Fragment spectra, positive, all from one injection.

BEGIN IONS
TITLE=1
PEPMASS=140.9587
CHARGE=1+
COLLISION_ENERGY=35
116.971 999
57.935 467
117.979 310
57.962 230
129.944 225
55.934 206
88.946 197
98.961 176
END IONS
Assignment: Reads as inorganic or metal-containing ion. (p = 0.65). tR 7.0 min.

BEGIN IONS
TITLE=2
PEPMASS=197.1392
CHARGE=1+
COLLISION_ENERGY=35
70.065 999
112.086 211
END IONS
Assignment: Best ion formula, uncertain: C9H17N4O+. (p = 0.81). tR 7.0 min.
Peak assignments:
112.086 = C5H10N3+
70.065 = C4H8N+

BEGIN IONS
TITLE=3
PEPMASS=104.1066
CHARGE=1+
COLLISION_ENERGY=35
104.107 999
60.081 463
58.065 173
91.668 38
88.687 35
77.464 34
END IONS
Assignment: Tentatively Choline, C[N+](C)(C)CCO (C5H14NO, [M]+). (p = 0.58). tR 7.1 min.
Peak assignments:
104.107 = C5H14NO+ precursor
60.081 = C3H10N+
58.065 = C3H8N+
Structure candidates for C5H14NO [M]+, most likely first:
0.58 Choline, C[N+](C)(C)CCO
0.42 something else

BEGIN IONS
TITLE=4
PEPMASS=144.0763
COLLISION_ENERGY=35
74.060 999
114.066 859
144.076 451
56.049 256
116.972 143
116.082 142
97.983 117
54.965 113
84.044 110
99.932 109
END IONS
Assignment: Ion C5H10N3O2+, likely [M+H]+ of C5H9N3O2; structure open. (p = 0.88). tR 7.1 min.
Peak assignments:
144.076 = C5H10N3O2+ precursor
116.082 = C4H10N3O+
114.066 = C4H8N3O+
84.044 = C4H6NO+
74.060 = C3H8NO+
56.049 = C3H6N+

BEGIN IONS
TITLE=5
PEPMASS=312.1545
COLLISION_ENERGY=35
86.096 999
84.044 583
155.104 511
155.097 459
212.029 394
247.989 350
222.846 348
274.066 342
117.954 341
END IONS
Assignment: Best ion formula, uncertain: C14H22N3O5+. This scan alone may not settle the call. (p = 0.86). tR 7.1 min.
Peak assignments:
212.029 = C7H6N3O5+
86.096 = C5H12N+
84.044 = C4H6NO+
Structure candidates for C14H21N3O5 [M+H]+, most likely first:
0.08 C=C(NC(=O)C(CC(C)C)NC(=O)C1CCC(=O)N1)C(=O)O (in silico)
0.04 C=C(NC(=O)C(NC(=O)C1CCC(=O)N1)C(C)CC)C(=O)O (in silico)
0.88 something else

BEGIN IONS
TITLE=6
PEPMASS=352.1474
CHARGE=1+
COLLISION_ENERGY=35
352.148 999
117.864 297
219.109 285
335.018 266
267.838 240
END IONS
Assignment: Composition C14H23N3NaO6+; not identified further. This scan alone may not settle the call. tR 7.1 min.

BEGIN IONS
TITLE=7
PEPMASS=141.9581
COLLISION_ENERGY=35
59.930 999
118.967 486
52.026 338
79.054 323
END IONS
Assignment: Reads as inorganic or metal-containing ion. This scan alone may not settle the call. (p = 0.78) The spectrum may be mixed. tR 7.1 min.

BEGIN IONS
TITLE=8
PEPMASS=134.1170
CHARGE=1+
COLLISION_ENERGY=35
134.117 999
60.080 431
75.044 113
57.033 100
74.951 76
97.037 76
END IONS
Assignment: Composition C6H16NO2+; not identified further. Class: Organonitrogen compounds. (p = 1.00). tR 7.2 min.
Peak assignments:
134.117 = C6H16NO2+ precursor
75.044 = C3H7O2+
60.080 = C3H10N+
57.033 = C3H5O+
Structure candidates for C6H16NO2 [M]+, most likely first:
0.26 2,3-dihydroxypropyl(trimethyl)azanium, C[N+](C)(C)CC(O)CO
0.06 2-hydroperoxypropyl(trimethyl)azanium, CC(C[N+](C)(C)C)OO
0.03 1,2-dihydroxypropyl(trimethyl)azanium, CC(O)C(O)[N+](C)(C)C
0.65 something else

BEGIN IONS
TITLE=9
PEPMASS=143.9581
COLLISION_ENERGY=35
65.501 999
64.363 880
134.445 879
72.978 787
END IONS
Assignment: Reads as inorganic or metal-containing ion. This scan alone may not settle the call. (p = 0.73). tR 7.2 min.

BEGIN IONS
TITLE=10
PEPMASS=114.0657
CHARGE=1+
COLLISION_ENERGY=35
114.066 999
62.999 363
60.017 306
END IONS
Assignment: Best ion formula, uncertain: C4H8N3O+. May be an in-source fragment. tR 7.2 min.

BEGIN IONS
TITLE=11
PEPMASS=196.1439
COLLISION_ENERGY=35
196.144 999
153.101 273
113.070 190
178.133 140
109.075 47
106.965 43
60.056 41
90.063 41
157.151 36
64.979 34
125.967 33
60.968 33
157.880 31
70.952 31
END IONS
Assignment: Ion C10H18N3O+, likely [M+H]+ of C10H17N3O; structure open. (p = 0.88). tR 7.2 min.
Peak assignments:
196.144 = C10H18N3O+ precursor
178.133 = C10H16N3+
153.101 = C8H13N2O+
113.070 = C5H9N2O+
109.075 = C6H9N2+

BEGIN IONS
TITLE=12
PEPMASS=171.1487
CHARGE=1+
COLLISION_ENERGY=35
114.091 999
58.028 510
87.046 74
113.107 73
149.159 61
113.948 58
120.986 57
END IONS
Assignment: Ion C9H19N2O+, likely [M+H]+ of C9H18N2O; structure open. (p = 0.73). tR 7.2 min.
Peak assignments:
114.091 = C6H12NO+
113.107 = C6H13N2+
58.028 = C2H4NO+

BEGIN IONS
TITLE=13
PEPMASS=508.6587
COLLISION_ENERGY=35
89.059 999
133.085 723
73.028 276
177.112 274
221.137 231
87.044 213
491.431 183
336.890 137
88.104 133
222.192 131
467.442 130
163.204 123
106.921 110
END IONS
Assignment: No annotation. The spectrum may be mixed. tR 7.2 min.

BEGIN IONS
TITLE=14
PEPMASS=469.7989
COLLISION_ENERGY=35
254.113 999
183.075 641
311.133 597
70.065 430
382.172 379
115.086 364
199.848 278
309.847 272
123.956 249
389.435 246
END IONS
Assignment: Reads as inorganic or metal-containing ion. This scan alone may not settle the call. (p = 0.78) The spectrum may be mixed. tR 7.2 min.

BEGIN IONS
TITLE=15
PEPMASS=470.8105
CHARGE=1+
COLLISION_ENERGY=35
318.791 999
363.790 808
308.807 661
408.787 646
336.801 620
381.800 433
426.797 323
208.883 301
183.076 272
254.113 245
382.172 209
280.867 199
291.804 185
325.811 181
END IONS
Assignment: Reads as inorganic or metal-containing ion. (p = 0.80). tR 7.2 min.

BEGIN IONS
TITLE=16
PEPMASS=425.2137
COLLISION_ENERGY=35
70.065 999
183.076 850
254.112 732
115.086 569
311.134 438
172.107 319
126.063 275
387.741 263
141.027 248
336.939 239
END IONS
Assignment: Ion C18H29N6O6+, likely [M+H]+ of C18H28N6O6; structure open. (p = 0.76). tR 7.2 min.
Peak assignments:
311.134 = C13H19N4O5+
254.112 = C11H16N3O4+
183.076 = C8H11N2O3+
172.107 = C7H14N3O2+
115.086 = C5H11N2O+
70.065 = C4H8N+

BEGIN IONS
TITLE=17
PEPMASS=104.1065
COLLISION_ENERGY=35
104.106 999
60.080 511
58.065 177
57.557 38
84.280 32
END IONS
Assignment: Tentatively Choline, C[N+](C)(C)CCO (C5H14NO, [M]+). (p = 0.58). tR 7.2 min.
Peak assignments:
104.106 = C5H14NO+ precursor
60.080 = C3H10N+
58.065 = C3H8N+
Structure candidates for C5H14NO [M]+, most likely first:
0.58 Choline, C[N+](C)(C)CCO
0.42 something else

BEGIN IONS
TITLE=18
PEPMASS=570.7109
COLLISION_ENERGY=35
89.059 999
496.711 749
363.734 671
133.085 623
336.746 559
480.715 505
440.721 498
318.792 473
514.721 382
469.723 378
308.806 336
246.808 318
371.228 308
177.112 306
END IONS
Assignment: Reads as inorganic or metal-containing ion. This scan alone may not settle the call. (p = 0.78). tR 7.3 min.

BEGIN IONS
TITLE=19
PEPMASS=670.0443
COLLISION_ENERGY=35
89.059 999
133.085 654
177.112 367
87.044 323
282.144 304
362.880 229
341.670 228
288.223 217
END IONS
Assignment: No annotation. The spectrum may be mixed. tR 7.3 min.

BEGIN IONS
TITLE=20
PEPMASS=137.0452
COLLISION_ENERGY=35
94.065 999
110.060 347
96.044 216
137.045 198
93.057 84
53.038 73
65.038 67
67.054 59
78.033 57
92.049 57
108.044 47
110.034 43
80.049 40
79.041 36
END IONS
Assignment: Ion C5H5N4O+, likely [M+H]+ of C5H4N4O; structure open. The spectrum may be mixed. tR 7.3 min.

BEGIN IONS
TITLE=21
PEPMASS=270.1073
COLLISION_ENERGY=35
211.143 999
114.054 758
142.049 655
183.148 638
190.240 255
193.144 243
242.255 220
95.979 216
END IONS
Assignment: Composition C11H16N3O5+; not identified further. This scan alone may not settle the call. Much of the strong signal is not assigned to this ion. tR 7.3 min.

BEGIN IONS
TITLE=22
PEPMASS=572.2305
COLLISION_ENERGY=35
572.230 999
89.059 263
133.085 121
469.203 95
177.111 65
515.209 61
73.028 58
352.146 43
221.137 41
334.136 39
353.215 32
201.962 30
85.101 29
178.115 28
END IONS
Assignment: Ion C25H35N5NaO9+, likely [M+Na]+ of C25H35N5O9; structure open. This scan alone may not settle the call. (p = 0.84) The spectrum may be mixed. tR 7.3 min.
Peak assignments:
572.230 = C25H35N5NaO9+ precursor
469.203 = C22H30N4NaO6+
334.136 = C14H21N3NaO5+
177.111 = C8H17O4+
133.085 = C6H13O3+
89.059 = C4H9O2+
85.101 = C6H13+
73.028 = C3H5O2+

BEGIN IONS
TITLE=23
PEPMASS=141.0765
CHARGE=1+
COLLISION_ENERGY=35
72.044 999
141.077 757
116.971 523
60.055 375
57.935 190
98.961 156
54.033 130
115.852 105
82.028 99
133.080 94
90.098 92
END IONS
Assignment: Best ion formula, uncertain: C5H9N4O+. (p = 0.68). tR 7.3 min.
Peak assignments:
141.077 = C5H9N4O+ precursor
82.028 = C4H4NO+
72.044 = C3H6NO+
54.033 = C3H4N+

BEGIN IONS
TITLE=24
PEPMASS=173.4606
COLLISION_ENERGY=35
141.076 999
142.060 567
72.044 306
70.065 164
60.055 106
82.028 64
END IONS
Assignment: Not annotated. The spectrum may be mixed. tR 7.3 min.

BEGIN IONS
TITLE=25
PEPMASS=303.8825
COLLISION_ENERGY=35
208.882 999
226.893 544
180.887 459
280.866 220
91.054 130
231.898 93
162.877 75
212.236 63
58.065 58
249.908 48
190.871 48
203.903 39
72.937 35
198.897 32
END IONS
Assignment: Reads as inorganic or metal-containing ion. (p = 0.80). tR 7.4 min.

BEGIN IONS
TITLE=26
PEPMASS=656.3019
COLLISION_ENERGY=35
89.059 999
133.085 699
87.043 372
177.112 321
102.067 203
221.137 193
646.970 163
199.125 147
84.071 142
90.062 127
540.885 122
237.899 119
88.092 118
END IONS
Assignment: No annotation. tR 7.4 min.

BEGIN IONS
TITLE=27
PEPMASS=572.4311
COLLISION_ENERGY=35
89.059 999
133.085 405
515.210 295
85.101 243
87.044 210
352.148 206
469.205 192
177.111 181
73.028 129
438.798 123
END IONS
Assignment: No annotation. The spectrum may be mixed. tR 7.4 min.

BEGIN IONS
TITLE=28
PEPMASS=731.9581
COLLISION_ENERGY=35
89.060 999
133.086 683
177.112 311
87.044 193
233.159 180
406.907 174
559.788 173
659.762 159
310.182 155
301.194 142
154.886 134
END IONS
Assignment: No confident match or formula. The spectrum may be mixed. tR 7.4 min.

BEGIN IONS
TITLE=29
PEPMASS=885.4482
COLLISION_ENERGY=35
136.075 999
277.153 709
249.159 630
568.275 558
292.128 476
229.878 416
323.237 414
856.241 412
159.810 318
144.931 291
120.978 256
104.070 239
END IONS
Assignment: Unassigned. tR 7.4 min.

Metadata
Source: Homo sapiens
Mass spectrometer: Obitrap ID-X Tribrid
Decomposition stage: Fresh
Time: 2-10 days (fresh, pre-placement)
Material: tibial bone
Clinical group: deceased body donor
Method: HILIC, positive ESI, metabolomics
Title: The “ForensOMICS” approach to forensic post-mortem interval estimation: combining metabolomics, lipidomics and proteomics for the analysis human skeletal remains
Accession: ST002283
